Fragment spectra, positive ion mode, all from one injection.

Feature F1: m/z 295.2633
295.2633 1.00 = C19H35O2+ (precursor)
113.0601 0.81 = C6H9O2+
95.0486 0.11 = C6H7O+
87.0441 0.08 = C4H7O2+
81.0709 0.03 = C6H9+
121.1052 0.03
277.2537 0.03
Best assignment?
Likely formula C19H34O2 ([M+H]+, ion C19H35O2+). Retention time: 410 s.
Candidates for C19H34O2 [M+H]+, with the chance of each: tridecyl (2E,4E)-hexa-2,4-dienoate, CC=CC=CC(=O)OCCCCCCCCCCCCC: 17%; none of these: 83%

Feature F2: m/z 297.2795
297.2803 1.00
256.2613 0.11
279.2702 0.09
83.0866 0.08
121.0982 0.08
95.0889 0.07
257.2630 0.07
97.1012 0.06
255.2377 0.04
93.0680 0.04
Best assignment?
Composition C19H37O2+; not identified further. A better scan would help confirm this. Retention time: 424 s.

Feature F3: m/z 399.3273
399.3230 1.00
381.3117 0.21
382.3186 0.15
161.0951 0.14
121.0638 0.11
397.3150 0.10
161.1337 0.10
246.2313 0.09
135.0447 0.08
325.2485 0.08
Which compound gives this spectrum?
No confident match or formula. Retention time: 422 s.

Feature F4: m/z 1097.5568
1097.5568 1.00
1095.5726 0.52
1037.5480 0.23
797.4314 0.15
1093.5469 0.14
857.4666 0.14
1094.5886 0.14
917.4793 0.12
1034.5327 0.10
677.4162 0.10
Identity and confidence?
Ion formula probably C53H86NaO22+. A better scan would help confirm this. Retention time: 414 s.

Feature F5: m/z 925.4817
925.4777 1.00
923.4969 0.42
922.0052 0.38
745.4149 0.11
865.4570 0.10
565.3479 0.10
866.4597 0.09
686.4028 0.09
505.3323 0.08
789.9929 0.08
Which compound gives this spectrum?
Ion formula probably C45H74NaO18+. A better scan would help confirm this. Retention time: 412 s.

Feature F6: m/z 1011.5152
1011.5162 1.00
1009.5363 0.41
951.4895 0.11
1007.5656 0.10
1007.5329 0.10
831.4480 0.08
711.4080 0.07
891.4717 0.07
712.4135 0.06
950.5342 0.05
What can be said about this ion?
Ion formula probably C49H80NaO20+. A better scan would help confirm this. Retention time: 413 s.

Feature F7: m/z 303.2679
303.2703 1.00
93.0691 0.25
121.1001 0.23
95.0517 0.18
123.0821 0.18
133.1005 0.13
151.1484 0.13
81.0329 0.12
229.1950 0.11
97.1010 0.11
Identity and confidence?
Ion formula probably C21H35O+. Retention time: 410 s.

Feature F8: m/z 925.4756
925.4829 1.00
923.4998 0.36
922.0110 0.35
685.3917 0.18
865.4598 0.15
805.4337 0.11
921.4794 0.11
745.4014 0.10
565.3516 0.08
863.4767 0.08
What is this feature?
Ion formula probably C45H74NaO18+. Retention time: 411 s.

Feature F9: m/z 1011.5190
1011.5179 1.00 = C49H80NaO20+ (precursor)
1009.5366 0.44
951.4930 0.14 = C47H76NaO18+ (C2H4O2 lost)
1007.5356 0.13
831.4485 0.12 = C43H68NaO14+
145.1005 0.09 = C11H13+
952.5036 0.09
711.4061 0.07
649.4164 0.06
712.4216 0.06
Best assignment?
Ion formula probably C49H80NaO20+. A better scan would help confirm this. Retention time: 416 s.

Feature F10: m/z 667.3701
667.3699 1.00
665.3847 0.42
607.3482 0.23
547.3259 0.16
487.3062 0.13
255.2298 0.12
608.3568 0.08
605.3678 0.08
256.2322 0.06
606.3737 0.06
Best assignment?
Precursor loses C2H4O2 to 607.3482, C6H12O6 to 487.3062. Retention time: 414 s.

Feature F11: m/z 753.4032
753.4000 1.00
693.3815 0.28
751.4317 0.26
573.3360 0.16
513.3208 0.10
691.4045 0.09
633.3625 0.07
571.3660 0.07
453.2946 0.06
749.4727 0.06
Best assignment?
Precursor loses C2H4O2 to 693.3815. Retention time: 414 s.

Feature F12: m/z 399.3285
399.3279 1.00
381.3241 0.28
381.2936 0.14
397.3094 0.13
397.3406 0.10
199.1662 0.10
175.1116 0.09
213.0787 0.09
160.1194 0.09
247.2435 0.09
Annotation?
Not annotated. Retention time: 424 s.

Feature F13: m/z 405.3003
151.0756 1.00 = C9H11O2+
387.2900 0.14 = C25H39O3+ (H2O lost)
191.1069 0.11 = C12H15O2+
152.0805 0.08
123.0788 0.04
Identity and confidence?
Ion formula probably C25H41O4+. A better scan would help confirm this. Retention time: 412 s.

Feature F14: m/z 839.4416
839.4424 1.00 = C41H68NaO16+ (precursor)
779.4183 0.35 = C39H64NaO14+ (C2H4O2 lost)
837.4545 0.20
659.3751 0.15 = C35H56NaO10+
719.3912 0.12
781.4327 0.08 = C39H66NaO14+ (C2H2O2 lost)
777.4390 0.08 = C40H66NaO13+ (CH2O3 lost)
539.3384 0.07
479.3149 0.06 = C29H44NaO4+
599.3552 0.06 = C33H52NaO8+
Identity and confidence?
Ion formula probably C41H68NaO16+. A better scan would help confirm this. Retention time: 417 s.

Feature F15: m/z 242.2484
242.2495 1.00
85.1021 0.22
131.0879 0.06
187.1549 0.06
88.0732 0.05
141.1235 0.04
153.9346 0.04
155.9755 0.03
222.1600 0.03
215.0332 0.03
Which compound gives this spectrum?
Ion formula probably C15H32NO+. Retention time: 419 s.

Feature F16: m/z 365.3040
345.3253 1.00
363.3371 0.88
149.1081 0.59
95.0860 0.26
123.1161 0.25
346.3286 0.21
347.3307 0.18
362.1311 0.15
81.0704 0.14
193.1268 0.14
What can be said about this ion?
Composition C23H41O3+; not identified further. A better scan would help confirm this. Some main peaks are unassigned, so the spectrum may be mixed. Retention time: 427 s.

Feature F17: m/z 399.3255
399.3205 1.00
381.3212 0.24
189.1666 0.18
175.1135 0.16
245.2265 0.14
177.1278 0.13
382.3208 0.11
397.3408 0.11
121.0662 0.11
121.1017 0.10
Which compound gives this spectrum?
Low-mass fragments fit 121.1017 C9H13+. Retention time: 423 s.

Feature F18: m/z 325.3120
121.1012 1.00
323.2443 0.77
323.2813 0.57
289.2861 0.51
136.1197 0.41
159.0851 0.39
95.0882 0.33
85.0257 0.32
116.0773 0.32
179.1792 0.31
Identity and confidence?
Ion formula probably C21H41O2+. A better scan would help confirm this. Some main peaks are unassigned, so the spectrum may be mixed. Retention time: 424 s.

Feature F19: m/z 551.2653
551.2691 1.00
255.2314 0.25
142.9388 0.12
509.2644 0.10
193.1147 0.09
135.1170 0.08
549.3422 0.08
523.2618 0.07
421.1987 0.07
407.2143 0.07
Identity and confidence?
Low-mass fragments fit 135.1170 C10H15+. Retention time: 417 s.

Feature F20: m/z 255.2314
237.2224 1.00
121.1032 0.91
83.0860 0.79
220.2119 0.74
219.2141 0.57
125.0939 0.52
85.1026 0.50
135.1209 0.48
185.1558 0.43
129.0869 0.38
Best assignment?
Composition C16H31O2+; not identified further. Some main peaks are unassigned, so the spectrum may be mixed. Retention time: 427 s.

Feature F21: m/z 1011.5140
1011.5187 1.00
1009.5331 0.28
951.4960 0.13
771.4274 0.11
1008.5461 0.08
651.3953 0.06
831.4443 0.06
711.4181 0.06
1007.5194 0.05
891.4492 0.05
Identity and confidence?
Ion formula probably C49H80NaO20+. Retention time: 414 s.

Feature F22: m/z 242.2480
242.2483 1.00 = C15H32NO+ (precursor)
85.1004 0.13 = C6H13+
83.0484 0.03 = C5H7O+
140.9483 0.02
What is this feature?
Ion formula probably C15H32NO+. Retention time: 417 s.

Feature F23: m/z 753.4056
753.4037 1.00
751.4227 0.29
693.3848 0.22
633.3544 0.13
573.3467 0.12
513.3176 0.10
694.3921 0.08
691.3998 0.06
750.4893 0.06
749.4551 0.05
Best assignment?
Precursor loses C2H4O2 to 693.3848. Retention time: 413 s.

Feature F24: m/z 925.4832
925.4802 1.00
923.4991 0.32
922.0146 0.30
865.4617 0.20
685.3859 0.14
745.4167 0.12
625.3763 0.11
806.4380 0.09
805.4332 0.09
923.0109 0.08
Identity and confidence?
Ion formula probably C45H74NaO18+. A better scan would help confirm this. Retention time: 420 s.

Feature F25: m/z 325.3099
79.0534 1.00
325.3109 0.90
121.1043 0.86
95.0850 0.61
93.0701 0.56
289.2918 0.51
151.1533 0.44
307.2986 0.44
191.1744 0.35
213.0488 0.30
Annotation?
Composition C21H41O2+; not identified further. Retention time: 425 s.

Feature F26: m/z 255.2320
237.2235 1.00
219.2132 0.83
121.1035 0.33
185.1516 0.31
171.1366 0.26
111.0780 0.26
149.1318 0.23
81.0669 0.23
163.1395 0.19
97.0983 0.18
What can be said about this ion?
Composition C16H31O2+; not identified further. Some main peaks are unassigned, so the spectrum may be mixed. Retention time: 428 s.

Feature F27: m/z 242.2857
242.2849 1.00 = C16H36N+ (precursor)
85.1015 0.06 = C6H13+
88.0754 0.02
135.8657 0.02
97.0642 0.01
238.1936 0.01
What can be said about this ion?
Ion formula probably C16H36N+. A better scan would help confirm this. Retention time: 420 s.

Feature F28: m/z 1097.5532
1097.5472 1.00 = C53H86NaO22+ (precursor)
1095.5706 0.40
917.4969 0.18
131.0861 0.12 = C10H11+
1037.5475 0.12
1037.5167 0.11
978.5154 0.11
1094.5814 0.10
977.5108 0.09
857.4902 0.09
What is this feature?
Ion formula probably C53H86NaO22+. A better scan would help confirm this. Retention time: 416 s.

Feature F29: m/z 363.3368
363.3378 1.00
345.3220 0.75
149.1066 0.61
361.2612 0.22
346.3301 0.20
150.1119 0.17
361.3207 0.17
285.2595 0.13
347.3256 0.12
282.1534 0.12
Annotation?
Low-mass fragments fit 149.1066 C9H13N2+. Retention time: 421 s.

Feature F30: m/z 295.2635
295.2632 1.00 = C19H35O2+ (precursor)
113.0593 0.57 = C6H9O2+
95.0495 0.06 = C6H7O+
87.0444 0.05 = C4H7O2+
114.0616 0.04
Best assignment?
Likely formula C19H34O2 ([M+H]+, ion C19H35O2+). Retention time: 412 s.
Candidates for C19H34O2 [M+H]+, with the chance of each: tridecyl (2E,4E)-hexa-2,4-dienoate, CC=CC=CC(=O)OCCCCCCCCCCCCC: 17%; none of these: 83%

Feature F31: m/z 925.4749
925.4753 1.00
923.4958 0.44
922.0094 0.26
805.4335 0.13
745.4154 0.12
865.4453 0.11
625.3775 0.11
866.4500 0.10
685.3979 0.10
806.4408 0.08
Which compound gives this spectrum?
Ion formula probably C45H74NaO18+. A better scan would help confirm this. Retention time: 413 s.

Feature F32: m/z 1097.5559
1097.5481 1.00 = C53H86NaO22+ (precursor)
1095.5718 0.41
1037.5261 0.16 = C51H82NaO20+ (C2H4O2 lost)
917.4766 0.14
1093.5764 0.13
1094.5691 0.11
224.1550 0.09
977.5104 0.09
918.5071 0.08
797.4522 0.07
What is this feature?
Ion formula probably C53H86NaO22+. A better scan would help confirm this. Retention time: 415 s.

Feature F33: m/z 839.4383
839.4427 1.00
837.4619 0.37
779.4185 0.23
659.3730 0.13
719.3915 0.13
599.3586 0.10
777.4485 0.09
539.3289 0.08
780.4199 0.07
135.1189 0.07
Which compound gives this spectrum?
Ion formula probably C41H68NaO16+. A better scan would help confirm this. Retention time: 415 s.

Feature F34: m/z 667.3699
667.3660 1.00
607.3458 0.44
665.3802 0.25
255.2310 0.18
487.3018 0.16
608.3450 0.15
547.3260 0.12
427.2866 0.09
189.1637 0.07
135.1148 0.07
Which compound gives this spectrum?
No annotation. Retention time: 412 s.

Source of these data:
Sample origin: Homo sapiens
Instrument: maXis impact HD
Preparation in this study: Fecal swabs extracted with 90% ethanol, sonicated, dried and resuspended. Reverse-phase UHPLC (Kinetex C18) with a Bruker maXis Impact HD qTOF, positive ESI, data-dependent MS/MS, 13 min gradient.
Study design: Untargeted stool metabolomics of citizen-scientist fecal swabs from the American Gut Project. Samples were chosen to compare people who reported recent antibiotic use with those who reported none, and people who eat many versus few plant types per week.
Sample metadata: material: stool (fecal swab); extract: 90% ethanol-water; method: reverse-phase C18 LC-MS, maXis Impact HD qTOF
Dataset: American Gut Phase 1 - Metabolomics
